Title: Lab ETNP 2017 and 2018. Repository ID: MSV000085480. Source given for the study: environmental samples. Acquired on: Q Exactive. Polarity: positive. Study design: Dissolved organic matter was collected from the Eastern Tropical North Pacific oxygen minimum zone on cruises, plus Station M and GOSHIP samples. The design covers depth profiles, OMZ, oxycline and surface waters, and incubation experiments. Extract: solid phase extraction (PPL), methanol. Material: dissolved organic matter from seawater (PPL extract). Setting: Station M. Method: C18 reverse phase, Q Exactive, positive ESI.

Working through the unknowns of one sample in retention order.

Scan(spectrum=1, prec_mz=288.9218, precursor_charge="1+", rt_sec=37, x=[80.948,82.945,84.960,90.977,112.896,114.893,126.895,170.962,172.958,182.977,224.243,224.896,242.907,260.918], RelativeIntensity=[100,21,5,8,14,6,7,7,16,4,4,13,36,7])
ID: Likely inorganic or metal-containing ion. A better scan would help confirm this.

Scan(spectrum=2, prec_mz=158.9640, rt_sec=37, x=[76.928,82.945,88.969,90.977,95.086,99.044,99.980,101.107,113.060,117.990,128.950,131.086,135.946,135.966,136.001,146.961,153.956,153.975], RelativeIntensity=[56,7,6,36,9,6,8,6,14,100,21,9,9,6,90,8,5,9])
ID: Likely inorganic or metal-containing ion. A better scan would help confirm this.

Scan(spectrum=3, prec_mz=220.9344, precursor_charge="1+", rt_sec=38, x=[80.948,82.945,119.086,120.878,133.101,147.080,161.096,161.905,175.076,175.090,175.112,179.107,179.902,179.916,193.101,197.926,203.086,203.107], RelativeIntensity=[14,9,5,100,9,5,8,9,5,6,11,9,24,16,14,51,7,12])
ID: Likely inorganic or metal-containing ion. A better scan would help confirm this.

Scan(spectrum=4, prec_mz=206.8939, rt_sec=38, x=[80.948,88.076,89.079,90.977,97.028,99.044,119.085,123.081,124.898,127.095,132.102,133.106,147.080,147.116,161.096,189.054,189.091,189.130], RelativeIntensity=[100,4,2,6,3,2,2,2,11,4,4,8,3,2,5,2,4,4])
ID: Probably not a sample metabolite as such: salt cluster ion, CHO2Cl2Na4+.

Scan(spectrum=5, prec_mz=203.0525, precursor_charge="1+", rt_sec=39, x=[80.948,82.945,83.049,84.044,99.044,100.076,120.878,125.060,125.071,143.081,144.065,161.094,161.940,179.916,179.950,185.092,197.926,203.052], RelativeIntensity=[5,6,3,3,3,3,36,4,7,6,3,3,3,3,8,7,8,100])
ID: Composition C6H12NaO6+; not identified further. A better scan would help confirm this.

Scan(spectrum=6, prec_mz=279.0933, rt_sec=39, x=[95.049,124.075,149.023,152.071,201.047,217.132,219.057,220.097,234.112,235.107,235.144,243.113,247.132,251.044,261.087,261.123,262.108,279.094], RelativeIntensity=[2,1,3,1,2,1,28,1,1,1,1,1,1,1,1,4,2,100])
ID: Tentative composition C18H16OP+.

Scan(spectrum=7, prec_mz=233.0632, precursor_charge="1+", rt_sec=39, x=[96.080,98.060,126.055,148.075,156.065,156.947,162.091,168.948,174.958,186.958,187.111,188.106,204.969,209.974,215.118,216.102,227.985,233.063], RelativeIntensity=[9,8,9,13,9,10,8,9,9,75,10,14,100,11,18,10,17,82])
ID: Tentative composition C7H14NaO7+. A better scan would help confirm this.

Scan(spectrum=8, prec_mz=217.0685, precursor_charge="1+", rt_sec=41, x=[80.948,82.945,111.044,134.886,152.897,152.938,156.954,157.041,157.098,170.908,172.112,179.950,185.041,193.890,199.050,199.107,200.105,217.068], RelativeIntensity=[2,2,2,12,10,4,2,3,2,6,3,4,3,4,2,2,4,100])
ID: Tentative composition C7H14NaO6+. A better scan would help confirm this.

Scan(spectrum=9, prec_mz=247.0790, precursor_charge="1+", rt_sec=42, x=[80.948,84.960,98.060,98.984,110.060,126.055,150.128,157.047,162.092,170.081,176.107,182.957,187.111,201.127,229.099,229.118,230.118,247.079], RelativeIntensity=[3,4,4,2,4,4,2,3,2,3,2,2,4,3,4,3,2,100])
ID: Tentative composition C8H16NaO7+. A better scan would help confirm this.

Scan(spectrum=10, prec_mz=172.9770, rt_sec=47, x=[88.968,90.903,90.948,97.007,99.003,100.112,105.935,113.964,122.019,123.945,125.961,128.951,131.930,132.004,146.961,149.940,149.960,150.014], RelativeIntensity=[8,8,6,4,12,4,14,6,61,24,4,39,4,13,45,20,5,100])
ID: Likely inorganic or metal-containing ion.

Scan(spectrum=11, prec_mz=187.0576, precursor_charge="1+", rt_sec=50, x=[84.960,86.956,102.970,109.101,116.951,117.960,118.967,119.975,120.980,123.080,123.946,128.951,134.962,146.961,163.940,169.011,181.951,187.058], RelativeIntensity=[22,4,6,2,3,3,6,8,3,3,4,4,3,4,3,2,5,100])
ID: Likely inorganic or metal-containing ion.

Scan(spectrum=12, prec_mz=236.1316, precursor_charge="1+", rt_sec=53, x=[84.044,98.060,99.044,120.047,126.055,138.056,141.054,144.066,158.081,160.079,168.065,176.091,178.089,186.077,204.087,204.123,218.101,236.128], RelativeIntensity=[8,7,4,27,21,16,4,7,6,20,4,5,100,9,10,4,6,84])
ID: Tentative formulas, best first: C10H22NO3S+, score 0.43.

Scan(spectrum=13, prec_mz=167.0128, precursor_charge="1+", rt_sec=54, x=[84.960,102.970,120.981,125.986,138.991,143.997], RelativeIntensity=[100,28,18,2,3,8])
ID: Likely inorganic or metal-containing ion.

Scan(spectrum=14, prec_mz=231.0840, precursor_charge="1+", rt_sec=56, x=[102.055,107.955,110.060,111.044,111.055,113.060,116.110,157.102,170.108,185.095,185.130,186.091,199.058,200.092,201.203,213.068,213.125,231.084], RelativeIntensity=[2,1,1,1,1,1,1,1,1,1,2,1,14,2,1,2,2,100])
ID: Ion C8H16NaO6+, likely [M+Na]+ of C8H16O6; structure open. A better scan would help confirm this.
Fragment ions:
  m/z 111.044 C6H7O2+
  m/z 113.060 C6H9O2+
  m/z 199.058 C7H12NaO5+ loss of CH4O
  m/z 231.084 C8H16NaO6+ precursor

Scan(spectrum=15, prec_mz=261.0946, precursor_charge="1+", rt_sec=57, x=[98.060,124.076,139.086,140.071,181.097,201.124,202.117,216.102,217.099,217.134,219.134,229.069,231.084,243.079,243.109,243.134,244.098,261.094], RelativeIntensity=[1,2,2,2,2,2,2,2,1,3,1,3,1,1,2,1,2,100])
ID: Tentative composition C9H18NaO7+. A better scan would help confirm this.

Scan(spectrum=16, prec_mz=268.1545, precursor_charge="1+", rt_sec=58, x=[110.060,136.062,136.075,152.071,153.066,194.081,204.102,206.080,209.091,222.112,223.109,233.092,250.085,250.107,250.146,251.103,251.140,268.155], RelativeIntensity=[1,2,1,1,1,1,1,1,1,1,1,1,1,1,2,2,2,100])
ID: Composition C14H22NO4+; not identified further. A better scan would help confirm this.

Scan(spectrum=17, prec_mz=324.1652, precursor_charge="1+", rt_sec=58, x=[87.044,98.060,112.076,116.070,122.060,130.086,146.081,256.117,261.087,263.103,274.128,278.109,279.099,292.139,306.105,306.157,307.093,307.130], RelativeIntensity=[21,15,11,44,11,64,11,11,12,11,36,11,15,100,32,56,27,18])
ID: Ion C13H26NO8+, likely [M+H]+ of C13H25NO8; structure open. A better scan would help confirm this.
Fragment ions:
  m/z 87.044 C4H7O2+
  m/z 98.060 C5H8NO+
  m/z 112.076 C6H10NO+
  m/z 116.070 C5H10NO2+
  m/z 122.060 C7H8NO+
  m/z 130.086 C6H12NO2+
  m/z 146.081 C6H12NO3+
  m/z 256.117 C12H18NO5+ loss of CH8O3
  m/z 274.128 C12H20NO6+ loss of CH6O2
  m/z 292.139 C12H22NO7+ loss of CH4O

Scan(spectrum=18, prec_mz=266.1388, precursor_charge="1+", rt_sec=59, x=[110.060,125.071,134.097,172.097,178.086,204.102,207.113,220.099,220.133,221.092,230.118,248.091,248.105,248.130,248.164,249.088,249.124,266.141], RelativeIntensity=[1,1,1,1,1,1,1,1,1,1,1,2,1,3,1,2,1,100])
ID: Neutral losses: 2 H2O to 230.118, CH2O2 to 220.133, C5H8O4 to 134.097. Low-mass fragments fit 172.097 C8H14NO3+, 134.097 C9H12N+, 110.060 C6H8NO+.

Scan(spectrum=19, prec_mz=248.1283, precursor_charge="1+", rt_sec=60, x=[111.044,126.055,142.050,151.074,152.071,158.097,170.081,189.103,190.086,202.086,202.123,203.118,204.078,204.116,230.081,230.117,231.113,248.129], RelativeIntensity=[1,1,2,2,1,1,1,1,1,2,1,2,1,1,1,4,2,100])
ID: Composition C14H18NO3+; not identified further.
Fragment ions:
  m/z 111.044 C6H7O2+
  m/z 126.055 C6H8NO2+
  m/z 142.050 C6H8NO3+
  m/z 152.071 C8H10NO2+ loss of C6H8O
  m/z 158.097 C11H12N+ loss of C3H6O3
  m/z 170.081 C8H12NO3+ loss of C6H6
  m/z 190.086 C11H12NO2+ loss of C3H6O
  m/z 202.086 C12H12NO2+ loss of C2H6O
  m/z 202.123 C13H16NO+ loss of CH2O2
  m/z 204.078 C12H12O3+•
  m/z 248.129 C14H18NO3+ precursor

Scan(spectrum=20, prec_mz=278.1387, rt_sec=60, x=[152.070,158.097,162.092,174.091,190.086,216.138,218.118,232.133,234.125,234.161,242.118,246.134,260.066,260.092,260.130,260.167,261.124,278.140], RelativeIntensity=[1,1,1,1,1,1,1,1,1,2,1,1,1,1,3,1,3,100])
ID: Ion C15H20NO4+, likely [M+H]+ of C15H19NO4; structure open.

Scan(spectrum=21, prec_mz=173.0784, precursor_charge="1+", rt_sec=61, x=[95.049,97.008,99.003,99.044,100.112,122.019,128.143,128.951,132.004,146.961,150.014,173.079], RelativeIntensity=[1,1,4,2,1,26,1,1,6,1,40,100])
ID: Tentative composition C6H14NaO4+. A better scan would help confirm this.

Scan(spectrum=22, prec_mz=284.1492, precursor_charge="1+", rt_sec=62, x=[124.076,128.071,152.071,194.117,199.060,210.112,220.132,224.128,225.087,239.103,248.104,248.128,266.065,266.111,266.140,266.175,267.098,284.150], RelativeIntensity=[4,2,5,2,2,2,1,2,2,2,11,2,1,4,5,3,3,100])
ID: Composition C14H22NO5+; not identified further. A better scan would help confirm this.
Fragment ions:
  m/z 124.076 C7H10NO+
  m/z 128.071 C6H10NO2+
  m/z 152.071 C8H10NO2+
  m/z 194.117 C11H16NO2+ loss of C3H6O3
  m/z 199.060 C9H11O5+ loss of C5H11N
  m/z 210.112 C11H16NO3+ loss of C3H6O2
  m/z 224.128 C12H18NO3+ loss of C2H4O2
  m/z 248.104 C14H16O4+•
  m/z 248.128 C14H18NO3+ loss of 2 H2O
  m/z 284.150 C14H22NO5+ precursor

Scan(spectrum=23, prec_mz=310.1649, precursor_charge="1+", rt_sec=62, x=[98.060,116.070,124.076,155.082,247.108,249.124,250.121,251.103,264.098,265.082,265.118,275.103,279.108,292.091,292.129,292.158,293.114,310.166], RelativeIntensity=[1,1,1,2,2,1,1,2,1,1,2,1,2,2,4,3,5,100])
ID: Tentative composition C16H24NO5+. A better scan would help confirm this.

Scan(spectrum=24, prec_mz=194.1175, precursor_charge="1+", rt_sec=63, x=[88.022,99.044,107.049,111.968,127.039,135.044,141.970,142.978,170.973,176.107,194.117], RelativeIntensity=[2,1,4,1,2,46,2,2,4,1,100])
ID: [M]+ of C11H16NO2; a weak lead is (4-carboxyphenyl)methyl-trimethylazanium, C[N+](C)(C)Cc1ccc(C(=O)O)cc1 or something close to it.
Fragment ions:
  m/z 107.049 C7H7O+ loss of C4H9NO
  m/z 135.044 C8H7O2+ loss of C3H9N
  m/z 194.117 C11H16NO2+ precursor
Structure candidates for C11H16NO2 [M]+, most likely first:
  (4-carboxyphenyl)methyl-trimethylazanium, C[N+](C)(C)Cc1ccc(C(=O)O)cc1 (0.33)
  (3-carboxyphenyl)methyl-trimethylazanium, C[N+](C)(C)Cc1cccc(C(=O)O)c1 (0.06)
  none of these (0.61)

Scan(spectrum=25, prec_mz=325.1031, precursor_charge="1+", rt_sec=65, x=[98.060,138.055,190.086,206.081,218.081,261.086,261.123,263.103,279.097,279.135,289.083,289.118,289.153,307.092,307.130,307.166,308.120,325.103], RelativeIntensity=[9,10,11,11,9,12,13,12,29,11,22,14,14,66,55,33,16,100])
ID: Ion C14H17N2O7+, likely [M+H]+ of C14H16N2O7; structure open.
Fragment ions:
  m/z 98.060 C5H8NO+
  m/z 138.055 C7H8NO2+
  m/z 190.086 C11H12NO2+
  m/z 206.081 C11H12NO3+
  m/z 218.081 C12H12NO3+
  m/z 263.103 C13H15N2O4+ loss of CH2O3
  m/z 279.097 C13H15N2O5+ loss of CH2O2
  m/z 289.083 C14H13N2O5+ loss of 2 H2O
  m/z 307.092 C14H15N2O6+ loss of H2O
  m/z 325.103 C14H17N2O7+ precursor
